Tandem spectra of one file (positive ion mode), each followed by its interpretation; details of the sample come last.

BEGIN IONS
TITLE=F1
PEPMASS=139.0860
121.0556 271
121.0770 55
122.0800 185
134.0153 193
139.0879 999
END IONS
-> Best ion formula, uncertain: C7H11N2O+. tR 288 s.

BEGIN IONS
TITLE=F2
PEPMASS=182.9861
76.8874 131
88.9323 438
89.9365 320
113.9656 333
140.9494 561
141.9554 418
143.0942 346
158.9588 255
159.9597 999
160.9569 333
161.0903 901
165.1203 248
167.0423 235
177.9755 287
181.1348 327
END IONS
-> Likely inorganic or metal-containing ion. This scan alone may not settle the call. Confidence 0.77. tR 201 s.

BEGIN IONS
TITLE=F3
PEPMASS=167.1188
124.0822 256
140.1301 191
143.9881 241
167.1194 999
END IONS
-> Best ion formula, uncertain: C9H15N2O+. May be an in-source fragment. tR 239 s.

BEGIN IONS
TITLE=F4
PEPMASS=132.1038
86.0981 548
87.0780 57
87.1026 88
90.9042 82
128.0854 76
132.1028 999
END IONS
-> Losses from the precursor: CH2O2 to 86.0981. By mass alone: 86.0981 C5H12N+. tR 254 s.

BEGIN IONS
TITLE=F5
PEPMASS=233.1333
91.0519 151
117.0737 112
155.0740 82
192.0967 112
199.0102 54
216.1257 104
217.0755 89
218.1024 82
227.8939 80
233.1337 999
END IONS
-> Best ion formula, uncertain: C18H17+. This scan alone may not settle the call. tR 246 s.

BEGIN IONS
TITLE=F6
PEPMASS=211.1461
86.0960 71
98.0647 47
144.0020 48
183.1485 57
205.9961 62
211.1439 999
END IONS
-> The ion is C11H19N2O2+. This scan alone may not settle the call. tR 352 s.

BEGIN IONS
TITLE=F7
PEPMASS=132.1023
86.0959 472 C5H12N+ (loss of CH2O2)
103.0628 236
132.1034 999 C6H14NO2+ precursor
END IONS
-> Ion C6H14NO2+, likely [M+H]+ of C6H13NO2; structure open. Likely class: Carboxylic acids and derivatives. This scan alone may not settle the call. Confidence 0.92. tR 217 s.
Ranked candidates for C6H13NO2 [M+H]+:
Isoleucine, CCC(C)C(N)C(=O)O: 0.40
Leucine, CC(C)CC(N)C(=O)O: 0.11
Norleucine, CCCCC(N)C(=O)O: 0.04
something else: 0.45

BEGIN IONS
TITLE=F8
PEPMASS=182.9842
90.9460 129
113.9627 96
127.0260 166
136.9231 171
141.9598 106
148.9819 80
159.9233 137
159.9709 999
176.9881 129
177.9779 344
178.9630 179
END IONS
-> Likely inorganic or metal-containing ion. Confidence 0.80. tR 195 s.

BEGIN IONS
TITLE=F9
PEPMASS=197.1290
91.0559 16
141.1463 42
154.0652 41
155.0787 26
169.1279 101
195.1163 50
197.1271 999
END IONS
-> Best ion formula, uncertain: C10H17N2O2+. This scan alone may not settle the call. tR 360 s.

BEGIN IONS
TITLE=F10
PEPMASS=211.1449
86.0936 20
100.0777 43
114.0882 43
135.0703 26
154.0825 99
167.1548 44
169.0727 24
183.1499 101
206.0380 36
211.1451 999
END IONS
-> Best ion formula, uncertain: C11H19N2O2+. tR 318 s.

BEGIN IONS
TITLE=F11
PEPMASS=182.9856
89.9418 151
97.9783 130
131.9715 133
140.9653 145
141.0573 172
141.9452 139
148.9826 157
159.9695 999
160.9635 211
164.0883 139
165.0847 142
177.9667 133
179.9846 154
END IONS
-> Likely inorganic or metal-containing ion. This scan alone may not settle the call. Confidence 0.75. tR 172 s.

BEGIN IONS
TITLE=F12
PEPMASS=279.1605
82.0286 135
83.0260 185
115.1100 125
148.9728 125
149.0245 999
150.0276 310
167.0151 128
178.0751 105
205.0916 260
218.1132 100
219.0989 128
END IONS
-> The ion is C16H23O4+. This scan alone may not settle the call. tR 377 s.

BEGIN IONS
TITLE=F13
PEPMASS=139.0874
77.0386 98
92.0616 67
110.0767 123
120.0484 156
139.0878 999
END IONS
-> The ion is C7H11N2O+. This scan alone may not settle the call. tR 187 s.

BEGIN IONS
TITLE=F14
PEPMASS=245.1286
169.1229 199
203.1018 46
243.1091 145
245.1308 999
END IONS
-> Best ion formula, uncertain: C14H17N2O2+. This scan alone may not settle the call. tR 252 s.

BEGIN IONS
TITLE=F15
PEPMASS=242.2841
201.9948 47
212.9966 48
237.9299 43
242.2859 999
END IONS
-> Best ion formula, uncertain: C16H36N+. tR 364 s.

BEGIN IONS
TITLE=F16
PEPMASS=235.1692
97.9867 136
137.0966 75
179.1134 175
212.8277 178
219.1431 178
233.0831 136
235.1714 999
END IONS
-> Best ion formula, uncertain: C15H23O2+. This scan alone may not settle the call. tR 355 s.

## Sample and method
Mass spectrometer: maXis
Sample: run type: blank
Data set: Staphylococcus healthy skin isolates
MassIVE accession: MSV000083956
